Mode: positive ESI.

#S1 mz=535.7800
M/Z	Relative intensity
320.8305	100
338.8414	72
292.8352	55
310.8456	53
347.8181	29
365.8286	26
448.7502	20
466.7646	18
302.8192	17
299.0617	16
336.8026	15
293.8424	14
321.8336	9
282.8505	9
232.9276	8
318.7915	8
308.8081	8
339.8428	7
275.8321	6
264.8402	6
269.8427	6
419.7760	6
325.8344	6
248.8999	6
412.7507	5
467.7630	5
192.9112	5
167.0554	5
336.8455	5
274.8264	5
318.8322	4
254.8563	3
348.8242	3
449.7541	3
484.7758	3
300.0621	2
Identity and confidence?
Reads as inorganic or metal-containing ion. Elutes at 0.9 min.

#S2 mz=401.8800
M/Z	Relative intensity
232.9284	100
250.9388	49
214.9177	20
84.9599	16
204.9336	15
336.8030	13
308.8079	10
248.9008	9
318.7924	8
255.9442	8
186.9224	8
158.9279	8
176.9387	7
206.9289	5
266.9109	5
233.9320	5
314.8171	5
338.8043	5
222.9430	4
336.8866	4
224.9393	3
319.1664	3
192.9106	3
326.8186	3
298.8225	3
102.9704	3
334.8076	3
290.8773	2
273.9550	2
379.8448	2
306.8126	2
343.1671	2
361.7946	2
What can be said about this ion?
Reads as inorganic or metal-containing ion. Elutes at 0.7 min.

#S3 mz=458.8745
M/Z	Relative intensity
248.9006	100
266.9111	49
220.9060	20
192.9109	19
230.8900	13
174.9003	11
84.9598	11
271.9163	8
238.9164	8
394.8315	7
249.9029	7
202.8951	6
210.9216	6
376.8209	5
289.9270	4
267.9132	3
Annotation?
Reads as inorganic or metal-containing ion. Elutes at 0.7 min.

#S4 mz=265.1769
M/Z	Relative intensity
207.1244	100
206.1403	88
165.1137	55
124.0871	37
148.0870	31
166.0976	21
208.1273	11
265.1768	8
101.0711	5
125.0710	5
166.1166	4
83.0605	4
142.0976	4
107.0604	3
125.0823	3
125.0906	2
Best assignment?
Unassigned. Elutes at 0.7 min.

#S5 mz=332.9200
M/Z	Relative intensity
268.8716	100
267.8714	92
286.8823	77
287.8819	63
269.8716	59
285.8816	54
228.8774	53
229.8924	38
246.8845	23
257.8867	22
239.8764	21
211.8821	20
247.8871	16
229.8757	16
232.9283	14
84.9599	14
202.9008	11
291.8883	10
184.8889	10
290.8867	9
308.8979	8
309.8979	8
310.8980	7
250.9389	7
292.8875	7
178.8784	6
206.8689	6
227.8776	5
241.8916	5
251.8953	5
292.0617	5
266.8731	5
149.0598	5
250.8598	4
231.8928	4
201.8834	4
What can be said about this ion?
Reads as inorganic or metal-containing ion. Elutes at 0.7 min.

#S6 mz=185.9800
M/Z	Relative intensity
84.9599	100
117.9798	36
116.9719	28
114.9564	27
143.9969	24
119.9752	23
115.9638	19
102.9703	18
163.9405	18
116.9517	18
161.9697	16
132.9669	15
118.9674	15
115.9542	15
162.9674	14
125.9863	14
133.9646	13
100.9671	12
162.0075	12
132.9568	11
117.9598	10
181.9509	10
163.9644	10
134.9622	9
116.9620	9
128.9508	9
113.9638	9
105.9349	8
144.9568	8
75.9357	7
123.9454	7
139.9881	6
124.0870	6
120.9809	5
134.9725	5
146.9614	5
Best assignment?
Reads as inorganic or metal-containing ion. Elutes at 0.8 min.

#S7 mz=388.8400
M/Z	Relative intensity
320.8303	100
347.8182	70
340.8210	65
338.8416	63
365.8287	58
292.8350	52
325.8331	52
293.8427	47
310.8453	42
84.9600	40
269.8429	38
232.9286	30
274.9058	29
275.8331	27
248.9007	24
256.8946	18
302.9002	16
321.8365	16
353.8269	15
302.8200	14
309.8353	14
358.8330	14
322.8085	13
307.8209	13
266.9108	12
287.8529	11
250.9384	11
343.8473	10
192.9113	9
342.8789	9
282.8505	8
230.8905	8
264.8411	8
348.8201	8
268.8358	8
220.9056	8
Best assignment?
Reads as inorganic or metal-containing ion. Elutes at 0.8 min.

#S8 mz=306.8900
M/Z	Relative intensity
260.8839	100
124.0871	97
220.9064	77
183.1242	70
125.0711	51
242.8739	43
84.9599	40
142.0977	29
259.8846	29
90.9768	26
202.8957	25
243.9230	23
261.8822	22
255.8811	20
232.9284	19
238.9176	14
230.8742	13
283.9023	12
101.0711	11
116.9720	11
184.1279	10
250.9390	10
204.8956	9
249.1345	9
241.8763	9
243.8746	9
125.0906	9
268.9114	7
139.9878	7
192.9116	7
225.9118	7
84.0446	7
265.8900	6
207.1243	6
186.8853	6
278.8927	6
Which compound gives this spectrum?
Precursor loses CH2O2 to 260.8839, CH2O2 + H2O to 242.8739. Elutes at 0.7 min.

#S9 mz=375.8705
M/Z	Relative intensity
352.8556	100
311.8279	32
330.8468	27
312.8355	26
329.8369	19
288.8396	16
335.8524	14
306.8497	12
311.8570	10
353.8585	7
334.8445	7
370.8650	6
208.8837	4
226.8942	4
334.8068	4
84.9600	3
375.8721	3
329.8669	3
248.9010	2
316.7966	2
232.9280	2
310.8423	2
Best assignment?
Reads as inorganic or metal-containing ion. Elutes at 0.9 min.

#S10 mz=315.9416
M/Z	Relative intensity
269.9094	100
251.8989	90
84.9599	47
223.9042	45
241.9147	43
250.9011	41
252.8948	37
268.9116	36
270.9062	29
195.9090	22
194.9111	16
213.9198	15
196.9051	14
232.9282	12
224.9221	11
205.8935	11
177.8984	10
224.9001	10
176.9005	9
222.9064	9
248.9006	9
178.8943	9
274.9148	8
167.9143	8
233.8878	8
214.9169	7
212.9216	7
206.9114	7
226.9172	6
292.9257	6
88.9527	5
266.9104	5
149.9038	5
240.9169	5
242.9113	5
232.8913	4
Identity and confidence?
Reads as inorganic or metal-containing ion. Elutes at 0.7 min.

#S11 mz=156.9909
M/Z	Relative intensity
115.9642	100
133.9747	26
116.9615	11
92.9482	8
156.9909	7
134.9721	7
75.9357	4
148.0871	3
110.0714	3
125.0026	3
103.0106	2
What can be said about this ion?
Reads as inorganic or metal-containing ion. Elutes at 0.7 min.

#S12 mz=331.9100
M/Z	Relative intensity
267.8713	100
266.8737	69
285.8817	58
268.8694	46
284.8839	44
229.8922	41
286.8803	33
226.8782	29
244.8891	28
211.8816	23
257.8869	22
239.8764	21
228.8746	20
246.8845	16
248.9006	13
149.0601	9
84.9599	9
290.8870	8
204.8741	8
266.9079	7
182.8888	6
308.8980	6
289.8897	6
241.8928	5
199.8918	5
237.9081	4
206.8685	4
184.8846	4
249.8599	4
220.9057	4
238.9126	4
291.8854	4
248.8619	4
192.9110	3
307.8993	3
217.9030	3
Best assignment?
Reads as inorganic or metal-containing ion. Elutes at 0.8 min.

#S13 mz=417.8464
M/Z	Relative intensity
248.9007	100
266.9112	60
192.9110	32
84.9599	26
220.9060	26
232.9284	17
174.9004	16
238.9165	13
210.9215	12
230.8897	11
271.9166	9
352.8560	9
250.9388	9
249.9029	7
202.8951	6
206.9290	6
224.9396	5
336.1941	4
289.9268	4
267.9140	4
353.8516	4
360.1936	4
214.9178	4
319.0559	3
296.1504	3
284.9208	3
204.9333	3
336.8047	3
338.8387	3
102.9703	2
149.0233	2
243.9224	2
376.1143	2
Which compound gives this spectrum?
Reads as inorganic or metal-containing ion. Elutes at 0.8 min.

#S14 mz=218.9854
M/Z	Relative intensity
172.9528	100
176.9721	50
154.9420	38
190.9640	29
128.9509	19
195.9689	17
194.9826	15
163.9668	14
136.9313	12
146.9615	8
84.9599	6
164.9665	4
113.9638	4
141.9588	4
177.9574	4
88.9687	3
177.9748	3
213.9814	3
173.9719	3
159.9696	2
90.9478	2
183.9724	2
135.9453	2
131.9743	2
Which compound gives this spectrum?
Reads as inorganic or metal-containing ion. Elutes at 0.8 min.

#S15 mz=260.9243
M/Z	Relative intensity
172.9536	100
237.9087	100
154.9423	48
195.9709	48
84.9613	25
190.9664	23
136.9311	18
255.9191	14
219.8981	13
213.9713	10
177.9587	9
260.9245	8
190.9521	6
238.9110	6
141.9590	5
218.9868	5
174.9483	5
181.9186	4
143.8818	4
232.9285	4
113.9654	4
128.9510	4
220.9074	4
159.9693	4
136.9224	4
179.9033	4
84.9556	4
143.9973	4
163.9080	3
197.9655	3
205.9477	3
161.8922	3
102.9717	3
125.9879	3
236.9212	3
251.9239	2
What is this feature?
Reads as inorganic or metal-containing ion. Elutes at 0.8 min.

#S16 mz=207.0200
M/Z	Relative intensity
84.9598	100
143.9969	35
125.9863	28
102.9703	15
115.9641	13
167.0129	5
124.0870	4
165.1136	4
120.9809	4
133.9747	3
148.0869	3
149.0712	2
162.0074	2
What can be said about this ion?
Probably not a sample metabolite as such: calcium adduct ion, CaC8H9NO3+. Elutes at 0.7 min.

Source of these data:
Acquired on: Q Exactive
Sample: run type: blank
Dataset: ONR RatStudy
Repository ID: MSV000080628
